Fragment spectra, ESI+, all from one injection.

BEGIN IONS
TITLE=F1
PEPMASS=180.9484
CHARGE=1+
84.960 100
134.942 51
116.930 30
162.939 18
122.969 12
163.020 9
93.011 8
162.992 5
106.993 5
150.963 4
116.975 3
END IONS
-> Reads as inorganic or metal-containing ion. Estimated probability 0.80. RT = 24.2 min

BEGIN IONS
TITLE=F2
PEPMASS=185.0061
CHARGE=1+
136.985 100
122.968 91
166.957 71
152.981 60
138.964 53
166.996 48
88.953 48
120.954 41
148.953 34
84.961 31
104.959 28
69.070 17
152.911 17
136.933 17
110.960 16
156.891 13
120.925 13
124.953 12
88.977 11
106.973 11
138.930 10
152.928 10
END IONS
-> Reads as inorganic or metal-containing ion. Estimated probability 0.80. RT = 24.0 min

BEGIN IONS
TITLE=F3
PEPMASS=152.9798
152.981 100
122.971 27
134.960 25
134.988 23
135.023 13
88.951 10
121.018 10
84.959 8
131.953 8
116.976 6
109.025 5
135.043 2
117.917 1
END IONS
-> Reads as inorganic or metal-containing ion. Estimated probability 0.80. RT = 23.9 min

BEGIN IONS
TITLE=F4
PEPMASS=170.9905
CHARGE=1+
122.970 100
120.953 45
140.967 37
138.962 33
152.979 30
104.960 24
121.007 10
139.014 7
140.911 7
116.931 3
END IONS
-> Reads as inorganic or metal-containing ion. Estimated probability 0.80. RT = 24.0 min

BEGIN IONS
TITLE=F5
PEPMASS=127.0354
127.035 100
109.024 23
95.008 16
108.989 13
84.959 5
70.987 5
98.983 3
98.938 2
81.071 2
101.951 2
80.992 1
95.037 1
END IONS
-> Reads as magnesium adduct ion (MgC3H7N2O2+). A better scan would help confirm this. Estimated probability 0.53. RT = 24.3 min

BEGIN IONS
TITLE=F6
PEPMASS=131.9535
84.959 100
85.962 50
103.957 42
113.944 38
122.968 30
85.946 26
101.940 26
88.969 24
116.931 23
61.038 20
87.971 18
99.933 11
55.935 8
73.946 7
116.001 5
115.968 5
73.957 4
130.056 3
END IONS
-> Reads as inorganic or metal-containing ion. Estimated probability 0.80. RT = 24.3 min

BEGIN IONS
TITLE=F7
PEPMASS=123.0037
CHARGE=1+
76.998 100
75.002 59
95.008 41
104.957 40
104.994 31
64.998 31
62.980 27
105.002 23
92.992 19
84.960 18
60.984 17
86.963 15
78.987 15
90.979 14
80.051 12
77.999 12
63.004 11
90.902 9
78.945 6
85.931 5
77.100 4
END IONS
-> Reads as inorganic or metal-containing ion. A better scan would help confirm this. Estimated probability 0.78. RT = 24.0 min

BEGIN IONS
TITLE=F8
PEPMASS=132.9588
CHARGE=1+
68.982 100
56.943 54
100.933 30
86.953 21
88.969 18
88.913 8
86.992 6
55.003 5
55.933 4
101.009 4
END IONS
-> Reads as inorganic or metal-containing ion. Estimated probability 0.80. RT = 24.1 min

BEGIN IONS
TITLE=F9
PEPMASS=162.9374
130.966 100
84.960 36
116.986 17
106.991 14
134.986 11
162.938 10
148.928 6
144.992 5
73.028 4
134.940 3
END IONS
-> Reads as inorganic or metal-containing ion. Estimated probability 0.80. RT = 24.1 min

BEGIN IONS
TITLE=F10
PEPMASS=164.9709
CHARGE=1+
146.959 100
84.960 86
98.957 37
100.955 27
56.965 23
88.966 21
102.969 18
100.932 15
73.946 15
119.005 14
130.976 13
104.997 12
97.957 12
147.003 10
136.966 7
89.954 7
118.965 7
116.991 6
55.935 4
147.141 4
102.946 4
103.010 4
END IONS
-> Reads as inorganic or metal-containing ion. Estimated probability 0.80. RT = 24.2 min

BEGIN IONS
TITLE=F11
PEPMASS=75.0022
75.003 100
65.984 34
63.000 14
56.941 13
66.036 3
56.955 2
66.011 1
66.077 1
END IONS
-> Reads as inorganic or metal-containing ion. A better scan would help confirm this. Estimated probability 0.78. RT = 24.0 min

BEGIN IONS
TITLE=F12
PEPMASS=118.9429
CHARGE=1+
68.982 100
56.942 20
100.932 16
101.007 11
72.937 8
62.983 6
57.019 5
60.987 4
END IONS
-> Reads as inorganic or metal-containing ion. Estimated probability 0.80. RT = 23.9 min

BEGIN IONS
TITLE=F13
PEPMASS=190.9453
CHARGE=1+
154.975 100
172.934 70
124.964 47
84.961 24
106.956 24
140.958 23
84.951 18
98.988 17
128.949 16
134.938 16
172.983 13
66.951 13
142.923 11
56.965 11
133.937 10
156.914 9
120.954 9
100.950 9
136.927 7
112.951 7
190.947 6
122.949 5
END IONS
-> Reads as inorganic or metal-containing ion. Estimated probability 0.80. RT = 24.2 min

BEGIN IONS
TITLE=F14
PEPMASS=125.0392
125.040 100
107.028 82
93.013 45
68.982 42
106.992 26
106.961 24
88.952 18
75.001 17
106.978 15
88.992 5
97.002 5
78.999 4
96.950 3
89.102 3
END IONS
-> Reads as aluminium adduct ion (AlC2H10O4+). Estimated probability 0.56. RT = 23.9 min

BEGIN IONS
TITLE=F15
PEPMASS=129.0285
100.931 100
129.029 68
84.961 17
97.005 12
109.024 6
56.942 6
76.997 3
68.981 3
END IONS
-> Reads as inorganic or metal-containing ion. Estimated probability 0.80. RT = 24.0 min

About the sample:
MS platform: 6545 Q-TOF LC/MS
Sample metadata: run type: blank
Project: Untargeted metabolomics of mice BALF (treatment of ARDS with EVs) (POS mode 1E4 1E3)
